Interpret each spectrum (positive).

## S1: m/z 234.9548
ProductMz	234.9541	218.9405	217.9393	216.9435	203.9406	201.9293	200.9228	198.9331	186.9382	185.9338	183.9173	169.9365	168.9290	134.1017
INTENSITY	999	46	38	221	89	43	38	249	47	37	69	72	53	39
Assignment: Likely inorganic or metal-containing ion. Retention time: 1.6 min.

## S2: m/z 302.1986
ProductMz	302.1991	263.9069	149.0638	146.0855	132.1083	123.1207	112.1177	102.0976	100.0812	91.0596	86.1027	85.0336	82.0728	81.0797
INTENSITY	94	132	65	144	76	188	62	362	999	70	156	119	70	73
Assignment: Tentative composition C15H28NO5+. This scan alone may not settle the call. Much of the strong signal is not assigned to this ion. Retention time: 2.4 min.

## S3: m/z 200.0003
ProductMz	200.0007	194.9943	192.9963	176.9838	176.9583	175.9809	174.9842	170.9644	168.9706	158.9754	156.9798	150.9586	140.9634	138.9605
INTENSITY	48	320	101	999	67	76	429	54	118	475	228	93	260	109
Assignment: Likely inorganic or metal-containing ion. Retention time: 2.0 min.

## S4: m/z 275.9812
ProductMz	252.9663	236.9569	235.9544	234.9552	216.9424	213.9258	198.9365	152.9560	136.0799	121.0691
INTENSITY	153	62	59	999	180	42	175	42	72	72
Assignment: Likely inorganic or metal-containing ion. Retention time: 2.2 min.

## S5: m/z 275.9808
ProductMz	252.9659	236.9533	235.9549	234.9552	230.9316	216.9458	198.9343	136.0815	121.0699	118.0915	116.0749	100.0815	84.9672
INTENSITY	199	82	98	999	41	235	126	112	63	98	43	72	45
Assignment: Likely inorganic or metal-containing ion. Retention time: 2.1 min.

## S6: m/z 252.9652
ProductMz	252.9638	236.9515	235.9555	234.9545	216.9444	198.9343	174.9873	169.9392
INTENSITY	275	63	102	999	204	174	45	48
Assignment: Likely inorganic or metal-containing ion. Retention time: 1.4 min.

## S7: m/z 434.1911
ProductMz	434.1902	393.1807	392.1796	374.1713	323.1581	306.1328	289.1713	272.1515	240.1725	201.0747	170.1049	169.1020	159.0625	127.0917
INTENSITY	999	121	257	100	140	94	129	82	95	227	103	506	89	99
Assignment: C17H32N5O4S2+; most likely C17H31N5O4S2 as [M+H]+. No structure assigned. This scan alone may not settle the call. Retention time: 0.7 min.
Peak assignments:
  434.1902 C17H32N5O4S2+ precursor
  392.1796 C15H30N5O3S2+
  374.1713 C15H28N5O2S2+
  306.1328 C12H24N3O2S2+
  289.1713 C12H25N4O2S+
  240.1725 C12H22N3O2+
  201.0747 C13H13S+
  169.1020 C13H13+

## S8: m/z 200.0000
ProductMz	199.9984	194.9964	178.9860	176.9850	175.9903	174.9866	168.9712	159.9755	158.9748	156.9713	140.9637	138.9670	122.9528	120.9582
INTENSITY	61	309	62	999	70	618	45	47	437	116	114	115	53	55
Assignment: Likely inorganic or metal-containing ion. Retention time: 1.4 min.

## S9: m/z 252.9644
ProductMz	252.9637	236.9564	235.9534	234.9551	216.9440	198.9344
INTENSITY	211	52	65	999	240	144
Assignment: Likely inorganic or metal-containing ion. Retention time: 2.1 min.

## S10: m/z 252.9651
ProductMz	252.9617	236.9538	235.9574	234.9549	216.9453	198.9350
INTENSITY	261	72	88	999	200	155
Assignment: Likely inorganic or metal-containing ion. Retention time: 1.6 min.

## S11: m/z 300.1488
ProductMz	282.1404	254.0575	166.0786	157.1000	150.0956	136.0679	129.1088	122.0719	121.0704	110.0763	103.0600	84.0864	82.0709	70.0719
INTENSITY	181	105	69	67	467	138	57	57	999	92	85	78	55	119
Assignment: Neutral losses: H2O to 282.1404. Retention time: 0.6 min.

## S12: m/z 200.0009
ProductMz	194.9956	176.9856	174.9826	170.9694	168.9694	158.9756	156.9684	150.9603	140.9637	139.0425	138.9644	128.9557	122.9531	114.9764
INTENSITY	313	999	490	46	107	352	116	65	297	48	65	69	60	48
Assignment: Likely inorganic or metal-containing ion. Retention time: 1.1 min.

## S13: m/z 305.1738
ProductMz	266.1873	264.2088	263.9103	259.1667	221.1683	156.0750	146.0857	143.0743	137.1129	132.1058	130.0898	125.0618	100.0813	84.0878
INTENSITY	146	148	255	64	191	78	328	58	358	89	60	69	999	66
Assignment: Tentative composition C13H25N2O6+. This scan alone may not settle the call. Much of the strong signal is not assigned to this ion. Retention time: 2.4 min.

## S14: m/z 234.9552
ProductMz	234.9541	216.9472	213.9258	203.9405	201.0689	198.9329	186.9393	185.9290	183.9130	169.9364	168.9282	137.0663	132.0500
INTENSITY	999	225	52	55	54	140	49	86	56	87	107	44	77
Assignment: Likely inorganic or metal-containing ion. Retention time: 2.4 min.

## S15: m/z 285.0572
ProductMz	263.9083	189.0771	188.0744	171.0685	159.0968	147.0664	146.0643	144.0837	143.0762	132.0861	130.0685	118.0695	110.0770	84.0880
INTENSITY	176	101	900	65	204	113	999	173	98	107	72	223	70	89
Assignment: The ion is C11H13N2O5S+. Much of the strong signal is not assigned to this ion. Retention time: 1.1 min.

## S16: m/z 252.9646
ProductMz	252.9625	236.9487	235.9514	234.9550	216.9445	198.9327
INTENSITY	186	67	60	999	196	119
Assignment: Likely inorganic or metal-containing ion. Retention time: 1.5 min.

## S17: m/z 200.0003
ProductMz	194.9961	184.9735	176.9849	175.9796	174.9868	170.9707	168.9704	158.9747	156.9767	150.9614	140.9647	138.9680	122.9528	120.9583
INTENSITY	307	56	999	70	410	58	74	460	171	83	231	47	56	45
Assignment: Likely inorganic or metal-containing ion. Retention time: 1.5 min.

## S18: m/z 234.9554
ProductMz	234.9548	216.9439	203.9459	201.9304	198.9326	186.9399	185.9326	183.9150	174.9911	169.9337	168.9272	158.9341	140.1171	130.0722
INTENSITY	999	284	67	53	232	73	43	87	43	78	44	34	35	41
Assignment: Likely inorganic or metal-containing ion. Retention time: 1.4 min.

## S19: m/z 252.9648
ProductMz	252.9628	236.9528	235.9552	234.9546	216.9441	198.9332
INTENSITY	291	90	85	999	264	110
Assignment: Likely inorganic or metal-containing ion. Retention time: 1.4 min.

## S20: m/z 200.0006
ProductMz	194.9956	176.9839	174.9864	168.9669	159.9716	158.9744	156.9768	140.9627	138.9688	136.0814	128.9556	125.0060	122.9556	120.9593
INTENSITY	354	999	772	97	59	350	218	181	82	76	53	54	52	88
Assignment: Likely inorganic or metal-containing ion. Retention time: 1.3 min.

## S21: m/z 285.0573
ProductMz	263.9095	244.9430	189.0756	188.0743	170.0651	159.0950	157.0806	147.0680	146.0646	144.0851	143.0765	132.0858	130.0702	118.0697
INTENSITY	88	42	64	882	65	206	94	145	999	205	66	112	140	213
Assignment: The ion is C11H13N2O5S+. Retention time: 1.0 min.

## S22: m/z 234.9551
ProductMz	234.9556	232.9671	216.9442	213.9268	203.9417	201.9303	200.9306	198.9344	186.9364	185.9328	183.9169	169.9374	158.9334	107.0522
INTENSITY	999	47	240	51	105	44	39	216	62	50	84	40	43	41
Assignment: Likely inorganic or metal-containing ion. Retention time: 1.7 min.

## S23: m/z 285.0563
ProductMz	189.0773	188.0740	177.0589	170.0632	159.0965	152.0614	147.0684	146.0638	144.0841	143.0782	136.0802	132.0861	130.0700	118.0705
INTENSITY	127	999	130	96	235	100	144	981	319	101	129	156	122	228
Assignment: The ion is C11H13N2O5S+. Much of the strong signal is not assigned to this ion. Retention time: 0.9 min.

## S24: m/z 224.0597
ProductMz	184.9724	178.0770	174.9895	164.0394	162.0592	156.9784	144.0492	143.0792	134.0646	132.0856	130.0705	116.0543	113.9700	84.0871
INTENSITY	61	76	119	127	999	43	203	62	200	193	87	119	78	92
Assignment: Tentative composition C7H14NO5S+. Another ion of the same compound would help confirm this. Retention time: 0.8 min.
Peak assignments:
  164.0394 C5H10NO3S+
  162.0592 C6H12NO2S+
  144.0492 C6H10NOS+
  134.0646 C5H12NOS+
  116.0543 C5H10NS+

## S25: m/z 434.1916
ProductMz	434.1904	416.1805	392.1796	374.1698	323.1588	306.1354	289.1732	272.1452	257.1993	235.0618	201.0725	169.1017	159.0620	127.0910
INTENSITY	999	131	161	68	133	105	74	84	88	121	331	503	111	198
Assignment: C17H32N5O4S2+; most likely C17H31N5O4S2 as [M+H]+. No structure assigned. This scan alone may not settle the call. Retention time: 0.9 min.
Peak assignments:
  434.1904 C17H32N5O4S2+ precursor
  416.1805 C17H30N5O3S2+
  392.1796 C15H30N5O3S2+
  374.1698 C15H28N5O2S2+
  323.1588 C12H27N4O2S2+
  289.1732 C12H25N4O2S+
  272.1452 C12H22N3O2S+
  257.1993 C12H25N4O2+
  169.1017 C13H13+

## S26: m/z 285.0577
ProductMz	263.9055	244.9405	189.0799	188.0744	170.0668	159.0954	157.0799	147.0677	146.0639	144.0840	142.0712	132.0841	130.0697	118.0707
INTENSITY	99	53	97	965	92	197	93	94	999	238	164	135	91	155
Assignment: The ion is C11H13N2O5S+. Much of the strong signal is not assigned to this ion. Retention time: 1.1 min.

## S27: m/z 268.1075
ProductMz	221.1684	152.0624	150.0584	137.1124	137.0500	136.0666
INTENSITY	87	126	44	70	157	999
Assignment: Tentative composition C10H14N5O4+. This scan alone may not settle the call. Much of the strong signal is not assigned to this ion. Retention time: 0.7 min.

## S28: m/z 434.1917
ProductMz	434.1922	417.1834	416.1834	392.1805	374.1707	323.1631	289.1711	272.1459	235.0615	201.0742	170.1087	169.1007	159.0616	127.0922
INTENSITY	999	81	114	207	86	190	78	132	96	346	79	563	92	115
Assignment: C17H32N5O4S2+; most likely C17H31N5O4S2 as [M+H]+. No structure assigned. This scan alone may not settle the call. Retention time: 0.7 min.
Peak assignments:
  434.1922 C17H32N5O4S2+ precursor
  416.1834 C17H30N5O3S2+
  392.1805 C15H30N5O3S2+
  374.1707 C15H28N5O2S2+
  289.1711 C12H25N4O2S+
  201.0742 C13H13S+
  169.1007 C13H13+

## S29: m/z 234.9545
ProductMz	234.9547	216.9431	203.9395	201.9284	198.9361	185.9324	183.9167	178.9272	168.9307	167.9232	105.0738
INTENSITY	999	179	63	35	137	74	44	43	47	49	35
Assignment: Likely inorganic or metal-containing ion. This scan alone may not settle the call. Retention time: 2.3 min.

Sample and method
Species: Mus musculus
Acquired on: impact
Material: feces
Time: day 35 post-infection
Health: Chagas disease (infected)
Extract: 50% methanol
Infection phase: post
Method: LC-MS C18 positive ESI, maXis Impact
Treatment: Trypanosoma cruzi infection (CL+Luc)
Latitude and longitude as deposited: 32.84 N, 117.26 W
Tags: Chagas, fecal, Trypanosoma cruzi
